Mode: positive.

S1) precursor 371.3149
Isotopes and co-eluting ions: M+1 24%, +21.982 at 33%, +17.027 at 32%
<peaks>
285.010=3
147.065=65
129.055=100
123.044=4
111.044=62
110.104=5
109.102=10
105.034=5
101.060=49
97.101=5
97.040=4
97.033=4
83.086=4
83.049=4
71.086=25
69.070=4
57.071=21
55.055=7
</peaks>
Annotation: Fragment formulas: 147.065 C6H11O4+, 129.055 C6H9O3+, 111.044 C6H7O2+. [M+H]+ of C22H42O4; probably Di(2-ethylhexyl) adipate, CCCCC(CC)COC(=O)CCCCC(=O)OCC(CC)CCCC or a near isomer. Likely class: Fatty Acyls. Retention 12.3 min. CE 30.
Possible structures for C22H42O4 [M+H]+ (probability): Di(2-ethylhexyl) adipate, CCCCC(CC)COC(=O)CCCCC(=O)OCC(CC)CCCC 0.44 | other 0.56

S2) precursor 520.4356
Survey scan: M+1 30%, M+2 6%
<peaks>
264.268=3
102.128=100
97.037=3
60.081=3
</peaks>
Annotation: Small ions: 102.128 C6H16N+. Candidate ion formulas, none certain: C32H58NO4+ 0.90. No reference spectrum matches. Retention 12.3 min. CE 30.

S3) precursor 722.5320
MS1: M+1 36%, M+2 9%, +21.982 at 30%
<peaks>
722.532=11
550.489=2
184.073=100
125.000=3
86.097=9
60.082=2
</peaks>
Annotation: Assigned ions: 184.073 C5H15NO4P+, 86.097 C5H12N+. Tentatively the lipid PC 30:0;O (C38H76NO9P, [M+H]+). Retention 12.3 min. CE 30.

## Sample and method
Organism or sample type: Mus musculus
Acquired on: Thermo Q Exactive Plus Orbitrap
Study design: Mouse N2A cells lacking Piezo1 were transfected with an empty tdTomato vector (mock), TMEM120A or TMEM120B. Lipid profiles were compared to test whether TMEM120A changes cellular lipid content, which could explain its inhibition of PIEZO2 channels.
Strain: N2A Piezo1 knockout cell line
Material: Neuro2A cells
Time: 48 hours after transfection
Method: positive ionization, reversed phase lipidomics
Run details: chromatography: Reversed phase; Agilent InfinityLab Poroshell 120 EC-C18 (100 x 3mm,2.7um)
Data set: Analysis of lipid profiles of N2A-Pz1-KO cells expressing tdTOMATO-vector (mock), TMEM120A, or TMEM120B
